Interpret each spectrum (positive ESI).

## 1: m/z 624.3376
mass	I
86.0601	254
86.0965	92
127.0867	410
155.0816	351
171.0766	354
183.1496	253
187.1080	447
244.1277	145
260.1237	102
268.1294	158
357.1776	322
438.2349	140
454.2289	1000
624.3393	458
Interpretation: Best ion formula, uncertain: C28H46N7O9+. Confidence 0.71. RT 1.8 min.
Annotated peaks: 624.3393 C28H46N7O9+ precursor; 438.2349 C20H32N5O6+; 357.1776 C15H25N4O6+; 260.1237 C10H18N3O5+; 187.1080 C8H15N2O3+; 183.1496 C10H19N2O+; 171.0766 C7H11N2O3+; 155.0816 C7H11N2O2+; 127.0867 C6H11N2O+; 86.0965 C5H12N+; 86.0601 C4H8NO+

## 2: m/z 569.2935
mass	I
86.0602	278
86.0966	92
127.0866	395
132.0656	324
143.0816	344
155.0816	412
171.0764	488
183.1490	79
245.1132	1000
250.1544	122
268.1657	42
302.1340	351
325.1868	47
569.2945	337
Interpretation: Best ion formula, uncertain: C25H41N6O9+. Confidence 0.65. RT 1.6 min.
Ranked candidates for C25H40N6O9 [M+H]+: CC(C)CC(NC(=O)C1CCCN1C(=O)CN)C(=O)NCC(=O)N1CC(O)CC1C(=O)N1CC(O)CC1C(=O)O (in silico) (14%); something else (86%)
Annotated peaks: 569.2945 C25H41N6O9+ precursor; 302.1340 C12H20N3O6+; 268.1657 C13H22N3O3+; 250.1544 C13H20N3O2+; 183.1490 C10H19N2O+; 171.0764 C7H11N2O3+; 155.0816 C7H11N2O2+; 143.0816 C6H11N2O2+; 132.0656 C5H10NO3+; 127.0866 C6H11N2O+; 86.0966 C5H12N+; 86.0602 C4H8NO+

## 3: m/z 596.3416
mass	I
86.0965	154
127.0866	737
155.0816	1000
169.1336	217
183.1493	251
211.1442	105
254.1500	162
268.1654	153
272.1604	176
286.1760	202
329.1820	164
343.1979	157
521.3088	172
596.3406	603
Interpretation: Likely formula C27H45N7O8 ([M+H]+, ion C27H46N7O8+). Confidence 0.76. RT 2.1 min.
Annotated peaks: 596.3406 C27H46N7O8+ precursor; 521.3088 C25H41N6O6+ (C2H5NO2 lost); 343.1979 C15H27N4O5+; 329.1820 C14H25N4O5+; 268.1654 C13H22N3O3+; 254.1500 C12H20N3O3+; 211.1442 C11H19N2O2+; 183.1493 C10H19N2O+; 169.1336 C9H17N2O+; 155.0816 C7H11N2O2+; 127.0866 C6H11N2O+; 86.0965 C5H12N+

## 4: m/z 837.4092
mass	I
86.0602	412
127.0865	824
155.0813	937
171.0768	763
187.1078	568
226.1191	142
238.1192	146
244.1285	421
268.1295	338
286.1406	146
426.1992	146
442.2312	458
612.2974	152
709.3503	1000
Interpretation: Likely formula C36H56N10O13 ([M+H]+, ion C36H57N10O13+). This scan alone may not settle the call. Confidence 0.72. RT 1.6 min.
Annotated peaks: 244.1285 C10H18N3O4+; 238.1192 C11H16N3O3+; 226.1191 C10H16N3O3+; 187.1078 C8H15N2O3+; 171.0768 C7H11N2O3+; 155.0813 C7H11N2O2+; 127.0865 C6H11N2O+; 86.0602 C4H8NO+

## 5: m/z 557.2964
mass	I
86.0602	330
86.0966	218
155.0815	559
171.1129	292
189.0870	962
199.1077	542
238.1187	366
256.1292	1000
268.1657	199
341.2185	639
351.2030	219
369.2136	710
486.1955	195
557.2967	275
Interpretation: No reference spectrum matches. No confident formula. By mass alone: 86.0966 C5H12N+, 86.0602 C4H8NO+. Often a marker: 86.0966 (leucine or isoleucine immonium); isomers are possible. RT 1.7 min.

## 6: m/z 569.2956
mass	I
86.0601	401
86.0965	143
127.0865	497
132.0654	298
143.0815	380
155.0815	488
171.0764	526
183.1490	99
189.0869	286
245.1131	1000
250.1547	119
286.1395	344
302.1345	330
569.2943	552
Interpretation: Best ion formula, uncertain: C25H41N6O9+. Confidence 0.65. RT 1.5 min.
Ranked candidates for C25H40N6O9 [M+H]+: CC(C)CC(NC(=O)C1CCCN1C(=O)CN)C(=O)NCC(=O)N1CC(O)CC1C(=O)N1CC(O)CC1C(=O)O (in silico) (14%); something else (86%)
Annotated peaks: 569.2943 C25H41N6O9+ precursor; 302.1345 C12H20N3O6+; 286.1395 C12H20N3O5+; 250.1547 C13H20N3O2+; 189.0869 C7H13N2O4+; 183.1490 C10H19N2O+; 171.0764 C7H11N2O3+; 155.0815 C7H11N2O2+; 143.0815 C6H11N2O2+; 132.0654 C5H10NO3+; 127.0865 C6H11N2O+; 86.0965 C5H12N+; 86.0601 C4H8NO+

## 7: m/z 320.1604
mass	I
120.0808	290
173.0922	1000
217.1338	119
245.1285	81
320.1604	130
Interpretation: [M+H]+ of C16H21N3O4; probably Phe-Pro-Gly, NC(Cc1ccccc1)C(=O)N1CCCC1C(=O)NCC(=O)O or a near isomer. Confidence 0.81. RT 1.8 min.
Ranked candidates for C16H21N3O4 [M+H]+: Phe-Pro-Gly, NC(Cc1ccccc1)C(=O)N1CCCC1C(=O)NCC(=O)O (81%); something else (19%)
Annotated peaks: 320.1604 C16H22N3O4+ precursor; 245.1285 C14H17N2O2+ (C2H5NO2 lost); 217.1338 C13H17N2O+; 173.0922 C7H13N2O3+; 120.0808 C8H10N+

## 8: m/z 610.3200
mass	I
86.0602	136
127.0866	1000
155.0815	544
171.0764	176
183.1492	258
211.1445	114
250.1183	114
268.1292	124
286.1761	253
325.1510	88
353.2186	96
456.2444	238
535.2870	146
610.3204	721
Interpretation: Best ion formula, uncertain: C27H44N7O9+. Confidence 0.68. RT 1.6 min.
Annotated peaks: 610.3204 C27H44N7O9+ precursor; 535.2870 C25H39N6O7+ (C2H5NO2 lost); 250.1183 C12H16N3O3+; 211.1445 C11H19N2O2+; 183.1492 C10H19N2O+; 171.0764 C7H11N2O3+; 155.0815 C7H11N2O2+; 127.0866 C6H11N2O+; 86.0602 C4H8NO+

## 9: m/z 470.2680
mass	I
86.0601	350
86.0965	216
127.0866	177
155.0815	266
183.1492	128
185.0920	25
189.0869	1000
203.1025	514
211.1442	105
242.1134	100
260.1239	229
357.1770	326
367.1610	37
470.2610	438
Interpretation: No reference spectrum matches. No confident formula. By mass alone: 86.0965 C5H12N+, 86.0601 C4H8NO+. Often a marker: 86.0965 (leucine or isoleucine immonium); isomers are possible. RT 1.6 min.

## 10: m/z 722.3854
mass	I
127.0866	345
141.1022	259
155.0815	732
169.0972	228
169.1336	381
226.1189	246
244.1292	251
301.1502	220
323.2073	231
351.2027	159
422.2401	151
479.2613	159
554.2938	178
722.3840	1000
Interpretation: Likely formula C32H51N9O10 ([M+H]+, ion C32H52N9O10+). Confidence 0.78. RT 1.7 min.
Annotated peaks: 722.3840 C32H52N9O10+ precursor; 226.1189 C10H16N3O3+; 169.1336 C9H17N2O+; 169.0972 C8H13N2O2+; 155.0815 C7H11N2O2+; 141.1022 C7H13N2O+; 127.0866 C6H11N2O+

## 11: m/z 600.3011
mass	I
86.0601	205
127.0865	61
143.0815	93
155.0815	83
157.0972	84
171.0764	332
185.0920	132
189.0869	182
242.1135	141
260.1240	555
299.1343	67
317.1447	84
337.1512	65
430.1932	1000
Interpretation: Likely formula C25H41N7O10 ([M+H]+, ion C25H42N7O10+). Confidence 0.81. RT 1.5 min.
Annotated peaks: 430.1932 C17H28N5O8+; 189.0869 C7H13N2O4+; 185.0920 C8H13N2O3+; 171.0764 C7H11N2O3+; 157.0972 C7H13N2O2+; 155.0815 C7H11N2O2+; 143.0815 C6H11N2O2+; 127.0865 C6H11N2O+; 86.0601 C4H8NO+

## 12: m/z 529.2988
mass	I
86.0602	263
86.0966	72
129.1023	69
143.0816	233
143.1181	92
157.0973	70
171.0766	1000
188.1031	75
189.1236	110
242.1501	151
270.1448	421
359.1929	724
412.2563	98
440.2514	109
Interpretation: Likely formula C23H40N6O8 ([M+H]+, ion C23H41N6O8+). Class: Carboxylic acids and derivatives. Confidence 0.88. RT 1.9 min.
Annotated peaks: 440.2514 C20H34N5O6+ (C3H7NO2 lost); 412.2563 C19H34N5O5+; 359.1929 C15H27N4O6+; 270.1448 C12H20N3O4+; 242.1501 C11H20N3O3+; 189.1236 C8H17N2O3+; 188.1031 C7H14N3O3+; 171.0766 C7H11N2O3+; 157.0973 C7H13N2O2+; 143.1181 C7H15N2O+; 143.0816 C6H11N2O2+; 129.1023 C6H13N2O+; 86.0966 C5H12N+; 86.0602 C4H8NO+

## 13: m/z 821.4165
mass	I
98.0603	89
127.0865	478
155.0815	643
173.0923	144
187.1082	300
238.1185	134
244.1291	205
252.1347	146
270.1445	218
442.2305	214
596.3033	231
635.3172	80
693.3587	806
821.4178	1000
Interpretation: Likely formula C36H56N10O12 ([M+H]+, ion C36H57N10O12+). Confidence 0.76. RT 1.7 min.
Ranked candidates for C36H56N10O12 [M+H]+: CC(N)C(=O)NCC(=O)N1CCCC1C(=O)N1CCCC1C(=O)NCC(=O)N1CCCC1C(=O)NC(C(=O)NCC(=O)N1CCCC1C(=O)NC(C)C(=O)O)C(C)O (in silico) (11%); something else (89%)
Annotated peaks: 821.4178 C36H57N10O12+ precursor; 252.1347 C12H18N3O3+; 238.1185 C11H16N3O3+; 187.1082 C8H15N2O3+; 173.0923 C7H13N2O3+; 155.0815 C7H11N2O2+; 127.0865 C6H11N2O+; 98.0603 C5H8NO+

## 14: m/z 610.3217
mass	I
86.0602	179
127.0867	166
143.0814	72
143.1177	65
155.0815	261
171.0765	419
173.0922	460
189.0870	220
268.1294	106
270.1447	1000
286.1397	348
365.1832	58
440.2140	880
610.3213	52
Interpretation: Best ion formula, uncertain: C27H44N7O9+. Confidence 0.65. RT 1.8 min.
Annotated peaks: 610.3213 C27H44N7O9+ precursor; 440.2140 C19H30N5O7+; 189.0870 C7H13N2O4+; 173.0922 C7H13N2O3+; 171.0765 C7H11N2O3+; 155.0815 C7H11N2O2+; 143.1177 C7H15N2O+; 143.0814 C6H11N2O2+; 127.0867 C6H11N2O+; 86.0602 C4H8NO+

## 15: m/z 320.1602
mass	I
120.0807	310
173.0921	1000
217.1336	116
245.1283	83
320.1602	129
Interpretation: [M+H]+ of C16H21N3O4; probably Phe-Pro-Gly, NC(Cc1ccccc1)C(=O)N1CCCC1C(=O)NCC(=O)O or a near isomer. Confidence 0.81. RT 1.5 min.
Ranked candidates for C16H21N3O4 [M+H]+: Phe-Pro-Gly, NC(Cc1ccccc1)C(=O)N1CCCC1C(=O)NCC(=O)O (81%); something else (19%)
Annotated peaks: 320.1602 C16H22N3O4+ precursor; 245.1283 C14H17N2O2+ (C2H5NO2 lost); 217.1336 C13H17N2O+; 173.0921 C7H13N2O3+; 120.0807 C8H10N+

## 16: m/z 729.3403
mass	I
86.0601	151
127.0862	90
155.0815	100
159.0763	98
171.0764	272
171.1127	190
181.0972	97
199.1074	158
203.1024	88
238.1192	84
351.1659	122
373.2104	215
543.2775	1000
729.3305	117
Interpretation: Best ion formula, uncertain: C30H49N8O13+. Confidence 0.59. RT 1.6 min.
Annotated peaks: 238.1192 C11H16N3O3+; 203.1024 C8H15N2O4+; 199.1074 C9H15N2O3+; 181.0972 C9H13N2O2+; 171.1127 C8H15N2O2+; 171.0764 C7H11N2O3+; 159.0763 C6H11N2O3+; 155.0815 C7H11N2O2+; 127.0862 C6H11N2O+; 86.0601 C4H8NO+

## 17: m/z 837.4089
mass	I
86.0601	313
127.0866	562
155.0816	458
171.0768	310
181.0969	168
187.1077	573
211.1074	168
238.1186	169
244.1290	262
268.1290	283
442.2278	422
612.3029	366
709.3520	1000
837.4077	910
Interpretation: Likely formula C36H56N10O13 ([M+H]+, ion C36H57N10O13+). Confidence 0.80. RT 1.4 min.
Annotated peaks: 837.4077 C36H57N10O13+ precursor; 238.1186 C11H16N3O3+; 211.1074 C10H15N2O3+; 187.1077 C8H15N2O3+; 181.0969 C9H13N2O2+; 171.0768 C7H11N2O3+; 155.0816 C7H11N2O2+; 127.0866 C6H11N2O+; 86.0601 C4H8NO+

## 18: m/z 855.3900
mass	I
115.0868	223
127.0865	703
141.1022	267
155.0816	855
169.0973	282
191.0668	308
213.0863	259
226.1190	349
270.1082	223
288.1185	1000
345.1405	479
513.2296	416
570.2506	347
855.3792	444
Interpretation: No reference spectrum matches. No confident formula. By mass alone: 115.0868 C5H11N2O+. RT 1.6 min.

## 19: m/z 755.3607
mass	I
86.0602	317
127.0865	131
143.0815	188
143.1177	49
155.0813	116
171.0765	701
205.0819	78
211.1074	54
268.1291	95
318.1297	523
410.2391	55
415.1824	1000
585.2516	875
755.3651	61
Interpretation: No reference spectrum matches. No confident formula. By mass alone: 143.0815 C6H11N2O2+, 86.0602 C4H8NO+. RT 1.7 min.

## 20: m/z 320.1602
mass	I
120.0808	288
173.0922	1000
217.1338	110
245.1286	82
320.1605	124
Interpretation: [M+H]+ of C16H21N3O4; probably Phe-Pro-Gly, NC(Cc1ccccc1)C(=O)N1CCCC1C(=O)NCC(=O)O or a near isomer. Confidence 0.81. RT 1.7 min.
Ranked candidates for C16H21N3O4 [M+H]+: Phe-Pro-Gly, NC(Cc1ccccc1)C(=O)N1CCCC1C(=O)NCC(=O)O (81%); something else (19%)
Annotated peaks: 320.1605 C16H22N3O4+ precursor; 245.1286 C14H17N2O2+ (C2H5NO2 lost); 217.1338 C13H17N2O+; 173.0922 C7H13N2O3+; 120.0808 C8H10N+

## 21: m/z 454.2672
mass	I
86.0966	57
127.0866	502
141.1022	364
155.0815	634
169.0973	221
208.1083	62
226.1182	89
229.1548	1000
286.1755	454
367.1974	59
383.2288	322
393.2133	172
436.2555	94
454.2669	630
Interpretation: Likely formula C21H35N5O6 ([M+H]+, ion C21H36N5O6+). Confidence 0.81. RT 2.2 min.
Annotated peaks: 454.2669 C21H36N5O6+ precursor; 436.2555 C21H34N5O5+ (H2O lost); 393.2133 C19H29N4O5+ (C2H7NO lost); 383.2288 C18H31N4O5+ (C3H5NO lost); 367.1974 C17H27N4O5+ (C4H9NO lost); 286.1755 C13H24N3O4+; 229.1548 C11H21N2O3+; 226.1182 C10H16N3O3+; 208.1083 C10H14N3O2+; 169.0973 C8H13N2O2+; 155.0815 C7H11N2O2+; 141.1022 C7H13N2O+; 127.0866 C6H11N2O+; 86.0966 C5H12N+

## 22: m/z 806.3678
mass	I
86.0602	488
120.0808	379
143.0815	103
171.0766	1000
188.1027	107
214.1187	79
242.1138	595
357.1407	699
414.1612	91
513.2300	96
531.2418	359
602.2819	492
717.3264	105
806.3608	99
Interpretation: Likely formula C35H51N9O13 ([M+H]+, ion C35H52N9O13+). Confidence 0.75. RT 2.2 min.
Ranked candidates for C35H51N9O13 [M+H]+: CC(NC(=O)C(NC(=O)CNC(=O)C(CC(=O)O)NC(=O)C(C)NC(=O)CNC(=O)C1CC(O)CN1C(=O)C(Cc1ccccc1)NC(=O)CN)C(C)C)C(=O)O (in silico) (14%); something else (86%)
Annotated peaks: 806.3608 C35H52N9O13+ precursor; 214.1187 C9H16N3O3+; 188.1027 C7H14N3O3+; 171.0766 C7H11N2O3+; 143.0815 C6H11N2O2+; 120.0808 C8H10N+; 86.0602 C4H8NO+

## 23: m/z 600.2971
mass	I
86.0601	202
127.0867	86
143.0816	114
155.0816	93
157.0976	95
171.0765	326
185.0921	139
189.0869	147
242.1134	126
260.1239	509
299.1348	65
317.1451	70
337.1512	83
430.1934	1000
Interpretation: Likely formula C25H41N7O10 ([M+H]+, ion C25H42N7O10+). Confidence 0.81. RT 1.4 min.
Annotated peaks: 430.1934 C17H28N5O8+; 189.0869 C7H13N2O4+; 185.0921 C8H13N2O3+; 171.0765 C7H11N2O3+; 157.0976 C7H13N2O2+; 155.0816 C7H11N2O2+; 143.0816 C6H11N2O2+; 127.0867 C6H11N2O+; 86.0601 C4H8NO+

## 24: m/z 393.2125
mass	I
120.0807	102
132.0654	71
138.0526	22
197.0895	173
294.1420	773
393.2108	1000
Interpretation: Likely formula C17H30N4O5 ([M+Na]+, ion C17H30N4NaO5+). Confidence 0.83. RT 1.5 min.
Ranked candidates for C17H30N4O5 [M+Na]+: CC(C)C(N)C(=O)NCC(=O)N1CCCC1C(=O)NC(C(=O)O)C(C)C (in silico) (17%); something else (83%)
Annotated peaks: 393.2108 C17H30N4NaO5+ precursor; 294.1420 C12H21N3NaO4+ (C5H9NO lost); 197.0895 C7H14N2NaO3+; 132.0654 C5H10NO3+; 120.0807 C8H10N+

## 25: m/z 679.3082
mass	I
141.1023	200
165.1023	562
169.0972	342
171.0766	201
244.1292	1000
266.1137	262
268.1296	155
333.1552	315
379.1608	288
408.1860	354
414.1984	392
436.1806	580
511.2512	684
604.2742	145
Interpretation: Likely formula C29H42N8O11 ([M+H]+, ion C29H43N8O11+). This scan alone may not settle the call. Confidence 0.86. RT 1.4 min.
Annotated peaks: 604.2742 C27H38N7O9+ (C2H5NO2 lost); 171.0766 C7H11N2O3+; 169.0972 C8H13N2O2+; 165.1023 C9H13N2O+; 141.1023 C7H13N2O+

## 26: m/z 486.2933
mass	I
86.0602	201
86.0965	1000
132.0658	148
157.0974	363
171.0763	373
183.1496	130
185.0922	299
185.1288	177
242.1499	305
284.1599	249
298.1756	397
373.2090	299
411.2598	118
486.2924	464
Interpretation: Best ion formula, uncertain: C22H40N5O7+. The call may need more than this one scan. Confidence 0.67. RT 2.2 min.
Annotated peaks: 486.2924 C22H40N5O7+ precursor; 411.2598 C20H35N4O5+ (C2H5NO2 lost); 373.2090 C16H29N4O6+; 298.1756 C14H24N3O4+; 284.1599 C13H22N3O4+; 242.1499 C11H20N3O3+; 185.1288 C9H17N2O2+; 185.0922 C8H13N2O3+; 183.1496 C10H19N2O+; 171.0763 C7H11N2O3+; 157.0974 C7H13N2O2+; 132.0658 C5H10NO3+; 86.0965 C5H12N+; 86.0602 C4H8NO+

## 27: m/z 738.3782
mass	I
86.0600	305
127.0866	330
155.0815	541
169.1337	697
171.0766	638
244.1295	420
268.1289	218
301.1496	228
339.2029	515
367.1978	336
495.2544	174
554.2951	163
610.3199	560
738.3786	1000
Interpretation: Best ion formula, uncertain: C32H52N9O11+. Confidence 0.74. RT 1.6 min.
Annotated peaks: 738.3786 C32H52N9O11+ precursor; 171.0766 C7H11N2O3+; 169.1337 C9H17N2O+; 155.0815 C7H11N2O2+; 127.0866 C6H11N2O+; 86.0600 C4H8NO+

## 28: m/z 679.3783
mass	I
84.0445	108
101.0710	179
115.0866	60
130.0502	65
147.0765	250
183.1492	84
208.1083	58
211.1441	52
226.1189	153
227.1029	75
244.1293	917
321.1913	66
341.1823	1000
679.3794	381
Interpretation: Best ion formula, uncertain: C31H51N8O9+. Confidence 0.68. RT 1.9 min.
Annotated peaks: 679.3794 C31H51N8O9+ precursor; 226.1189 C10H16N3O3+; 211.1441 C11H19N2O2+; 208.1083 C10H14N3O2+; 183.1492 C10H19N2O+; 147.0765 C5H11N2O3+; 130.0502 C5H8NO3+; 115.0866 C5H11N2O+; 101.0710 C4H9N2O+; 84.0445 C4H6NO+

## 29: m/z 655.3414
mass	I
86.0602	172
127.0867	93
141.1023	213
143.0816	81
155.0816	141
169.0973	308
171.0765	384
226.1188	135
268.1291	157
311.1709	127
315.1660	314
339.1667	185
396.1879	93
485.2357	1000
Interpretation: Likely formula C28H46N8O10 ([M+H]+, ion C28H47N8O10+). Confidence 0.81. RT 1.8 min.
Annotated peaks: 226.1188 C10H16N3O3+; 171.0765 C7H11N2O3+; 169.0973 C8H13N2O2+; 155.0816 C7H11N2O2+; 143.0816 C6H11N2O2+; 141.1023 C7H13N2O+; 127.0867 C6H11N2O+; 86.0602 C4H8NO+

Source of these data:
Species: Pseudomonas sp. 1606
Acquired on: Q Exactive
Preparation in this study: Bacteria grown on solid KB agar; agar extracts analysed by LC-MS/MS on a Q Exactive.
Time: 48 h
Data set: Pseud Bac interaction
